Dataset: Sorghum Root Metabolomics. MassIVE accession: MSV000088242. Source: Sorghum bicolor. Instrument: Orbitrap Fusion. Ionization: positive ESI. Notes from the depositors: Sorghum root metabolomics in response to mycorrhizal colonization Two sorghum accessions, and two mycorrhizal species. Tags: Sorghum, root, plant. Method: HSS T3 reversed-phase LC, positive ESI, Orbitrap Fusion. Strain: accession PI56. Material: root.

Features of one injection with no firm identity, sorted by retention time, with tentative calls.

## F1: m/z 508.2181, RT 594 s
m=96.021 i=0.02; m=121.064 i=0.04; m=149.059 i=0.12 C9H9O2+; m=153.090 i=0.03; m=167.070 i=0.04; m=177.054 i=0.18 C10H9O3+; m=179.070 i=0.03; m=181.085 i=0.07 C10H13O3+; m=182.093 i=0.03; m=209.080 i=0.24 C11H13O4+; m=210.088 i=0.05; m=237.048 i=0.03; m=237.075 i=1.00 C12H13O5+; m=307.374 i=0.02; m=335.350 i=0.03
Interpretation: C25H34NO10+; most likely C25H30O10 as [M+NH4]+. No structure assigned.

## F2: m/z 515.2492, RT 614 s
m=85.028 i=0.04 C4H5O2+; m=87.016 i=0.04; m=103.039 i=0.08 C4H7O3+; m=107.086 i=0.15 C8H11+; m=127.039 i=0.15 C6H7O3+; m=133.101 i=0.63 C10H13+; m=135.081 i=0.05; m=137.096 i=0.44 C9H13O+; m=145.050 i=0.06 C6H9O4+; m=149.133 i=0.09 C11H17+; m=173.132 i=0.12 C13H17+; m=177.055 i=0.11; m=191.144 i=1.00; m=272.866 i=0.05; m=353.230 i=0.05 C20H33O5+; m=498.140 i=0.04
Interpretation: C25H39O11+; most likely C25H38O11 as [M+H]+. No structure assigned.
Candidates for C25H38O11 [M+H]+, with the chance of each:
- CC1=CC(=O)CC(C)(C)C1C=CC(C)OC1OC(COC(=O)CC(C)(O)CC(=O)O)C(O)C(O)C1O (in silico): 0.09
- CC1=CC(=O)CC(C)(C)C1C=CC(C)OC1OC(CO)C(O)C(OC(=O)CC(C)(O)CC(=O)O)C1O (in silico): 0.07
- something else: 0.84

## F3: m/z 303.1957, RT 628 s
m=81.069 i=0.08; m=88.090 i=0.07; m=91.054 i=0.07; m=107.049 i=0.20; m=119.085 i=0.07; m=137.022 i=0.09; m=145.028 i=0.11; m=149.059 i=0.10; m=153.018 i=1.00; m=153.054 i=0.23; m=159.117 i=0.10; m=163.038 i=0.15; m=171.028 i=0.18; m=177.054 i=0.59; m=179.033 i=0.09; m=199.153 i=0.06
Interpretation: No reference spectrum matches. No confident formula. Fragments with one fitting formula: 159.117 C12H15+, 153.054 C8H9O3+, 137.022 C7H5O3+, 119.085 C9H11+, 107.049 C7H7O+, 91.054 C7H7+, 81.069 C6H9+.

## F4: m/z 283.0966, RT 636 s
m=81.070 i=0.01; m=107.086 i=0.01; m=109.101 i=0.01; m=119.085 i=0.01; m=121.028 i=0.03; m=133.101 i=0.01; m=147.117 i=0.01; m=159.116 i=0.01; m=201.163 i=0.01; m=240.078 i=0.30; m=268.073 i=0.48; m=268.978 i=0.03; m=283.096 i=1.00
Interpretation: C17H15O4+; most likely C17H14O4 as [M+H]+. No structure assigned.

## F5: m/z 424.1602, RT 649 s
m=119.033 i=0.22 C4H7O4+; m=130.065 i=0.06 C9H8N+; m=144.080 i=0.36 C10H10N+; m=156.079 i=0.07 C11H10N+; m=158.096 i=0.51 C11H12N+; m=160.075 i=0.07 C10H10NO+; m=162.092 i=0.06; m=168.079 i=0.09 C12H10N+; m=184.075 i=0.20 C12H10NO+; m=186.091 i=1.00 C12H12NO+; m=196.075 i=0.06 C13H10NO+; m=204.101 i=0.31 C12H14NO2+; m=214.086 i=0.06; m=224.107 i=0.13 C15H14NO+; m=252.101 i=0.16; m=267.064 i=0.12; m=270.111 i=0.09 C16H16NO3+; m=313.188 i=0.05; m=329.368 i=0.05; m=388.138 i=0.06 C20H22NO7+
Interpretation: C20H26NO9+; most likely C20H25NO9 as [M+H]+. No structure assigned.

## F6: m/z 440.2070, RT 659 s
m=158.902 i=0.03; m=255.065 i=0.05; m=267.064 i=0.22 C16H11O4+; m=279.071 i=0.03; m=391.095 i=0.05; m=391.153 i=1.00 C24H23O5+; m=408.180 i=0.84 C24H26NO5+
Interpretation: Tentative composition C25H30NO6+.

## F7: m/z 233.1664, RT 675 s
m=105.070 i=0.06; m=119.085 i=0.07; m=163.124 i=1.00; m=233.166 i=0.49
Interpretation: Tentative composition C12H26O2P+. A better scan would help confirm this.

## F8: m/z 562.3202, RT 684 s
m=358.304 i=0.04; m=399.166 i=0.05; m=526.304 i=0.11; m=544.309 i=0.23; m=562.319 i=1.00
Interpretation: Tentative composition C31H48NO6S+.

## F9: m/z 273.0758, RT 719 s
m=112.062 i=0.04; m=112.072 i=0.05; m=131.085 i=0.06; m=147.044 i=0.40 C9H7O2+; m=153.018 i=1.00 C7H5O4+
Interpretation: [M+H]+ of C15H12O5; a weak lead is naringenin, O=C1CC(c2ccc(O)cc2)Oc2cc(O)cc(O)c21 or something close to it.
Candidates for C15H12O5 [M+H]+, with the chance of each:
- Naringenin chalcone, O=C(C=Cc1ccc(O)cc1)c1c(O)cc(O)cc1O: 0.30
- naringenin, O=C1CC(c2ccc(O)cc2)Oc2cc(O)cc(O)c21: 0.13
- something else: 0.57

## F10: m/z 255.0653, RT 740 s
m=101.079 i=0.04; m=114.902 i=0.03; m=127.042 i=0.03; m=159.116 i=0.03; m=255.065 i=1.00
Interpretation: Tentative composition C15H11O4+. May be an in-source fragment.

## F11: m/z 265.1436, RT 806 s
m=86.568 i=0.05; m=91.728 i=0.04; m=121.028 i=0.28 C7H5O2+; m=149.059 i=1.00 C9H9O2+; m=173.506 i=0.15; m=219.138 i=0.11 C14H19O2+; m=221.417 i=0.05
Interpretation: C15H21O4+; most likely C15H20O4 as [M+H]+. No structure assigned.

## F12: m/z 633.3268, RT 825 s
m=142.078 i=0.07; m=154.077 i=0.05; m=155.150 i=0.03; m=157.100 i=0.13 C12H13+; m=169.101 i=0.06 C13H13+; m=185.096 i=0.64 C13H13O+; m=203.107 i=0.05; m=209.151 i=0.04; m=213.090 i=1.00 C14H13O2+; m=245.117 i=0.08 C15H17O3+; m=408.367 i=0.04
Interpretation: Tentative composition C34H49O11+.
Candidates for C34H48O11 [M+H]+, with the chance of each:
- CC=C(C)C(=O)OC1C(C)=C2C(C1OC(=O)CCCCCCC)C(C)(OC(C)=O)CC(OC(=O)CCC)C13OC1(C)C(=O)OC23: 0.20
- something else: 0.80

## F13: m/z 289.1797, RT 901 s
m=83.085 i=0.14 C6H11+; m=201.090 i=0.06 C13H13O2+; m=243.174 i=1.00 C17H23O+; m=271.168 i=0.20 C18H23O2+
Interpretation: C18H25O3+; most likely C18H24O3 as [M+H]+. No structure assigned.
Candidates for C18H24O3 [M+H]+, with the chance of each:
- C=CC1C2CCC3=CC(=O)CCC3C2CCC1(C)C(=O)O: 0.27
- something else: 0.73

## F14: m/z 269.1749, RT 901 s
m=95.085 i=0.52 C7H11+; m=107.085 i=0.34 C8H11+; m=109.101 i=0.66 C8H13+; m=135.080 i=0.44 C9H11O+; m=137.096 i=0.33 C9H13O+; m=139.074 i=0.50 C8H11O2+; m=149.132 i=0.44 C11H17+; m=151.148 i=0.44 C11H19+; m=167.143 i=0.51 C11H19O+; m=173.133 i=0.25; m=195.137 i=0.51 C12H19O2+; m=197.900 i=0.22; m=226.061 i=0.74; m=254.057 i=1.00
Interpretation: Ion formula C15H25O4+; adduct and structure open.

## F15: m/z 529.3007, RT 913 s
m=81.070 i=0.06 C6H9+; m=93.069 i=0.06 C7H9+; m=95.085 i=0.08 C7H11+; m=105.069 i=0.06 C8H9+; m=105.980 i=0.04; m=107.085 i=0.06 C8H11+; m=109.101 i=0.11 C8H13+; m=121.100 i=0.08 C9H13+; m=123.116 i=0.06 C9H15+; m=131.085 i=0.06 C10H11+; m=133.100 i=0.06 C10H13+; m=135.116 i=0.18 C10H15+; m=141.017 i=0.08 C6H5O4+; m=145.100 i=0.12 C11H13+; m=147.116 i=0.08 C11H15+; m=149.132 i=0.15 C11H17+; m=151.146 i=0.05 C11H19+; m=159.116 i=0.13 C12H15+; m=161.133 i=0.08 C12H17+; m=163.148 i=0.10 C12H19+; m=173.133 i=0.11; m=187.147 i=0.13 C14H19+; m=243.210 i=0.19 C18H27+; m=261.221 i=1.00 C18H29O+; m=335.259 i=0.11; m=337.382 i=0.05; m=353.269 i=0.06; m=355.229 i=0.05
Interpretation: C27H45O10+; most likely C27H44O10 as [M+H]+. No structure assigned. Class: Fatty Acyls.
